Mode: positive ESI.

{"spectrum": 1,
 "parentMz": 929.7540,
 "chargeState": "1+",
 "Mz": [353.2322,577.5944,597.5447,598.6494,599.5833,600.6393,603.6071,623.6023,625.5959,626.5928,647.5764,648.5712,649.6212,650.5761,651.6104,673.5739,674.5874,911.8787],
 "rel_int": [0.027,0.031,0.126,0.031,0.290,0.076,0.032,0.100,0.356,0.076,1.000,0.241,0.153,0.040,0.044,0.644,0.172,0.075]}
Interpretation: Ion C59H102NaO6+, likely [M+Na]+ of C59H102O6; structure open. This scan alone may not settle the call. tR 27.5 min.
Peak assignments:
- m/z 597.5447 C37H73O5+
- m/z 648.5712 C41H76O5+•

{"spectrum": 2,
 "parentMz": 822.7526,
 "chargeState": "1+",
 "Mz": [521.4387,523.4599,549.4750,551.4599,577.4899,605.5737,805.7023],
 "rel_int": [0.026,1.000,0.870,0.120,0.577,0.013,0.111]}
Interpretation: Ion formula probably C51H100NO6+. Likely class: Glycerolipids. tR 27.6 min.
Peak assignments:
- m/z 549.4750 C34H63NO4+•

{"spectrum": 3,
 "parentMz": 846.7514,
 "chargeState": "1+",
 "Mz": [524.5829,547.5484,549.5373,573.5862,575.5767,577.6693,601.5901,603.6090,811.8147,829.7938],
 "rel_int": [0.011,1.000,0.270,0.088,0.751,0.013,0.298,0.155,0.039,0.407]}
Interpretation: Ion formula probably C53H100NO6+. This scan alone may not settle the call. tR 27.1 min.

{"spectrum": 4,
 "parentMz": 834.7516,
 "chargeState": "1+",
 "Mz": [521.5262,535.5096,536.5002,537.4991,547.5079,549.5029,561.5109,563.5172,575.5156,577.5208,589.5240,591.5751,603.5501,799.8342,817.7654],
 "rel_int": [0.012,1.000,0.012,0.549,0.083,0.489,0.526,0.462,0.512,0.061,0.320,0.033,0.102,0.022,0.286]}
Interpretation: Ion formula C52H100NO6+; adduct and structure open. This scan alone may not settle the call. tR 27.4 min.

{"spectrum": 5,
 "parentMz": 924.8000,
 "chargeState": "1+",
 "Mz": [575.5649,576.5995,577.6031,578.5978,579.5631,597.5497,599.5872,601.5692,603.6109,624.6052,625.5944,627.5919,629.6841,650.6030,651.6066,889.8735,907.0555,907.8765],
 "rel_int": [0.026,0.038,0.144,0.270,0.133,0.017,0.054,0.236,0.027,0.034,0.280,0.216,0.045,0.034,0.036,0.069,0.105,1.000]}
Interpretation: Ion formula probably C59H106NO6+. tR 27.4 min.

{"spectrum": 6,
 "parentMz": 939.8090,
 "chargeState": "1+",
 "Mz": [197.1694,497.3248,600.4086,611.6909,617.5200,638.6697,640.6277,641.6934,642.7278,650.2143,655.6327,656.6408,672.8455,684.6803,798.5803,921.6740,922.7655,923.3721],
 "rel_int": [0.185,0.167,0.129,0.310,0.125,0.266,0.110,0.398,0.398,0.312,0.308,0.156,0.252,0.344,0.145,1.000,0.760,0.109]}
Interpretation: Ion formula probably C59H107N2O6+. Another ion of the same compound would help confirm this. tR 27.3 min.

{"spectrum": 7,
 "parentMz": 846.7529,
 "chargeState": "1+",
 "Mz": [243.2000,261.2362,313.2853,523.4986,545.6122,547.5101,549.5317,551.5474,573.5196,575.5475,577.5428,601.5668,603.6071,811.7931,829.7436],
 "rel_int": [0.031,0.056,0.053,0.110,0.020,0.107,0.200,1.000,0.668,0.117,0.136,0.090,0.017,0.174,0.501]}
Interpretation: Ion formula probably C53H100NO6+. tR 27.5 min.

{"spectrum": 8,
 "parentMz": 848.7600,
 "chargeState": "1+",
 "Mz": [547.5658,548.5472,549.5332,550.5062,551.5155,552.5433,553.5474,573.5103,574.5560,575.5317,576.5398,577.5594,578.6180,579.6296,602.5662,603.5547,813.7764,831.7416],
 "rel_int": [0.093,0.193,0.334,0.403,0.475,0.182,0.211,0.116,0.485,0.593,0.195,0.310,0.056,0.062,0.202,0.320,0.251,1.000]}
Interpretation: Ion formula probably C53H100NO6+. The selected precursor is its M+2 isotope peak. tR 27.3 min.

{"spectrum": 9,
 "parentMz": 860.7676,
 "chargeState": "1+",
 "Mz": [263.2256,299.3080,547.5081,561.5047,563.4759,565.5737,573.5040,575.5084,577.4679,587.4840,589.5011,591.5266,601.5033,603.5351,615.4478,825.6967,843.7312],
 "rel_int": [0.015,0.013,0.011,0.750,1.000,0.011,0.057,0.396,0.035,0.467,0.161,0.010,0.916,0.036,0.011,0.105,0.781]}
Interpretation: Ion formula C54H102NO6+; adduct and structure open. This scan alone may not settle the call. tR 27.4 min.

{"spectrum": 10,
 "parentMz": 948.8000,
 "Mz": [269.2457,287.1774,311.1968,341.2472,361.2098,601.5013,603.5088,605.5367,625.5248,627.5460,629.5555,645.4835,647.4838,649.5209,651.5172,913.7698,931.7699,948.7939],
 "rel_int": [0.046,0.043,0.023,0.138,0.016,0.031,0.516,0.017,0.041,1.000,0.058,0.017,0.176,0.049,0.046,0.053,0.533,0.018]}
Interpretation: Ion formula C61H106NO6+; adduct and structure open. tR 27.6 min.

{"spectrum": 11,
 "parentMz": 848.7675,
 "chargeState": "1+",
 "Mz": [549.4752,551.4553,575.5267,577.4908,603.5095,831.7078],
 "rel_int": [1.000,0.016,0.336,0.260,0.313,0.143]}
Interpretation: Ion formula probably C53H102NO6+. tR 27.6 min.
Peak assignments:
- m/z 549.4752 C34H63NO4+•

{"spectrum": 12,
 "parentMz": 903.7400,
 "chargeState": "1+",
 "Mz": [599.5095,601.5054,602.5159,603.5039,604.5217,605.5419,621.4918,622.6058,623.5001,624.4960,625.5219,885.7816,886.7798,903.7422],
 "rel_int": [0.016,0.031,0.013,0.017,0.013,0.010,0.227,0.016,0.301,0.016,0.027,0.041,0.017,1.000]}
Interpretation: Ion C57H100NaO6+, likely [M+Na]+ of C57H100O6; structure open. Likely class: Glycerolipids. This scan alone may not settle the call. tR 27.3 min.

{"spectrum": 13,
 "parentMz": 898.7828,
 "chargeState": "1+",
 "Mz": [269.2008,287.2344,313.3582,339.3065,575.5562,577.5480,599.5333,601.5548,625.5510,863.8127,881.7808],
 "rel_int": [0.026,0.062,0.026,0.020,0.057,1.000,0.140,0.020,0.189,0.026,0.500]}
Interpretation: Ion formula C57H104NO6+; adduct and structure open. This scan alone may not settle the call. tR 27.6 min.

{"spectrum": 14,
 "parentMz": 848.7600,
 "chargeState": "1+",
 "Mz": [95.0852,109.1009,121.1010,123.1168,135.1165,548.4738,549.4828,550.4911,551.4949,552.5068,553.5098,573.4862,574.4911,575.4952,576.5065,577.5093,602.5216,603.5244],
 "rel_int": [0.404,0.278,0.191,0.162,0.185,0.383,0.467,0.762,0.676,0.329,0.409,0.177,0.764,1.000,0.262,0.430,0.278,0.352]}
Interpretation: Ion formula C53H100NO6+; adduct and structure open. The selected precursor is its M+2 isotope peak. tR 27.3 min.

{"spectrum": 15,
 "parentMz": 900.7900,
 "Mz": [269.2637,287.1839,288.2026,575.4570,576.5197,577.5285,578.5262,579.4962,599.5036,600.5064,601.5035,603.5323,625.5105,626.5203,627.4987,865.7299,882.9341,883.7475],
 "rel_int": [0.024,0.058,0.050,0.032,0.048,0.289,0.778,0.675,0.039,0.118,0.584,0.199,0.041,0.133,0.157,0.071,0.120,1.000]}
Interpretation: Ion formula probably C57H104NO6+. The selected precursor is its M+2 isotope peak. tR 27.6 min.

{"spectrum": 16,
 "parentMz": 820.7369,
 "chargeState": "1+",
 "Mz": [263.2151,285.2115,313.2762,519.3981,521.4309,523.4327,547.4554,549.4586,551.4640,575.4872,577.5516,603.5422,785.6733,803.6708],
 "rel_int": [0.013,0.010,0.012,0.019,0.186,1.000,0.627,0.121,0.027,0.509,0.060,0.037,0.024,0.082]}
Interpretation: Ion formula C51H98NO6+; adduct and structure open. This scan alone may not settle the call. tR 27.3 min.

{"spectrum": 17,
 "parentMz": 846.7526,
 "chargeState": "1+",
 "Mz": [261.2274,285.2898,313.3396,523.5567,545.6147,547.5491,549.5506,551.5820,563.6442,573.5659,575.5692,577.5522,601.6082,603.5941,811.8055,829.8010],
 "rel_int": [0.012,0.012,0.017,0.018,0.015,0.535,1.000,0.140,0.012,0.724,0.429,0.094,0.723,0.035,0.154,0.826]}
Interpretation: Ion formula probably C53H100NO6+. This scan alone may not settle the call. tR 27.3 min.

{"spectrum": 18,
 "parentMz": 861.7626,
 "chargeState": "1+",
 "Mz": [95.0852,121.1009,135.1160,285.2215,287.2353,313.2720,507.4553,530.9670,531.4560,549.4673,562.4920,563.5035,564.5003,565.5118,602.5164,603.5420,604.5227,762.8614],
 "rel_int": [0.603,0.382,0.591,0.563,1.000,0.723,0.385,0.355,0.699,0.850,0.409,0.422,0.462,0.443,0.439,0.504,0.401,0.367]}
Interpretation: Ion formula probably C53H101N2O6+. Another ion of the same compound would help confirm this. tR 27.2 min.

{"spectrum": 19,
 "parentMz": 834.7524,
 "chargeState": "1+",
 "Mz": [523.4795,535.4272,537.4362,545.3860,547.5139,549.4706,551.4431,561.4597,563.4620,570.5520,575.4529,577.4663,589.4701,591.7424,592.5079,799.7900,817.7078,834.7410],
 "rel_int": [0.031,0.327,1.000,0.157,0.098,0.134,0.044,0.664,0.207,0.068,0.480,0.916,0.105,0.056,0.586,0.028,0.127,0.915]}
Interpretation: Ion formula probably C52H100NO6+. tR 27.6 min.

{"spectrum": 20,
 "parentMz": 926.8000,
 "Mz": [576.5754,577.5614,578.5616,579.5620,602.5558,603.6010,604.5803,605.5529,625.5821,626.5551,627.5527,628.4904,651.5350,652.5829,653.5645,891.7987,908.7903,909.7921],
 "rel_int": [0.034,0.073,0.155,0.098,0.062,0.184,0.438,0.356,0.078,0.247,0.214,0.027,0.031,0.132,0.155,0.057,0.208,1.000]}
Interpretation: Ion formula probably C55H108NO9+. tR 27.6 min.

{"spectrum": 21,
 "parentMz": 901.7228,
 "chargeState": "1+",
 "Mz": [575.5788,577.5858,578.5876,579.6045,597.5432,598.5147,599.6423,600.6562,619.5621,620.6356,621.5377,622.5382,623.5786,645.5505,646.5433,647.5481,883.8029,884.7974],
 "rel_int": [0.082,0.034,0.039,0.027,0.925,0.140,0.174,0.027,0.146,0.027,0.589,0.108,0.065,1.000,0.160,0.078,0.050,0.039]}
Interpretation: Ion formula C57H98NaO6+; adduct and structure open. Likely class: Glycerolipids. This scan alone may not settle the call. tR 27.2 min.
Peak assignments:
- m/z 597.5432 C37H73O5+
- m/z 619.5621 C38H76NaO4+
- m/z 623.5786 C43H75O2+

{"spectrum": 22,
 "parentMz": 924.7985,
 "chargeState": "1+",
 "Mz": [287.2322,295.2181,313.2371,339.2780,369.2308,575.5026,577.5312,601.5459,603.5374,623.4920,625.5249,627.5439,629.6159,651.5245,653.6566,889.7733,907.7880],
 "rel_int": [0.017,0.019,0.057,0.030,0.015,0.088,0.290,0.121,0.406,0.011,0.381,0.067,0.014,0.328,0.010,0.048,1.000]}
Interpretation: Ion formula C59H106NO6+; adduct and structure open. tR 27.5 min.
Peak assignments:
- m/z 313.2371 C18H33O4+
- m/z 575.5026 C37H67O4+
- m/z 577.5312 C41H69O+
- m/z 603.5374 C42H69NO+•
- m/z 651.5245 C42H69NO4+•

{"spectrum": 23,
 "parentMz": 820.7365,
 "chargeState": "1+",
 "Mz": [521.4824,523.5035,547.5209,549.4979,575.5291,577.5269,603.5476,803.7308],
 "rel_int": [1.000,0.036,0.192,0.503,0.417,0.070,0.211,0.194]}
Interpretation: Ion formula probably C51H98NO6+. tR 27.1 min.
Peak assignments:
- m/z 575.5291 C37H69NO3+•

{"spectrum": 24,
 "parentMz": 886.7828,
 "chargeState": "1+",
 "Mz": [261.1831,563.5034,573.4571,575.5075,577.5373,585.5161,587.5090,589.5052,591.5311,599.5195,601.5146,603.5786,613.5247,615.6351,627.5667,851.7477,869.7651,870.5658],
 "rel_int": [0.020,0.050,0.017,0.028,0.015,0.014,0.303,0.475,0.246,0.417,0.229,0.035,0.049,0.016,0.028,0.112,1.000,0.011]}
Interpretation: Ion formula C56H104NO6+; adduct and structure open. tR 27.6 min.

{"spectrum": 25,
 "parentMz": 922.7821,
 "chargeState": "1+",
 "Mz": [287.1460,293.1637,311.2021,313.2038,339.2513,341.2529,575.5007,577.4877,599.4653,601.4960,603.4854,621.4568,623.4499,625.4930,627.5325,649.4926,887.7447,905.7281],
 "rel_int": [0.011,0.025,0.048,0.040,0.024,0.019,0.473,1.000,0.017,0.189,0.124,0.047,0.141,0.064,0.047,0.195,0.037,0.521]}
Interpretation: Ion formula C59H104NO6+; adduct and structure open. This scan alone may not settle the call. tR 27.3 min.
Peak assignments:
- m/z 575.5007 C37H67O4+
- m/z 577.4877 C39H63NO2+•
- m/z 603.4854 C37H65NO5+•
- m/z 627.5325 C41H71O4+

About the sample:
Source: Homo sapiens
Instrument: LTQ Velos ETD
Method: LC-MS/MS lipidomics, positive mode
Clinical group: undiagnosed disease network participant (proband or relative)
Material: blood plasma
Dataset: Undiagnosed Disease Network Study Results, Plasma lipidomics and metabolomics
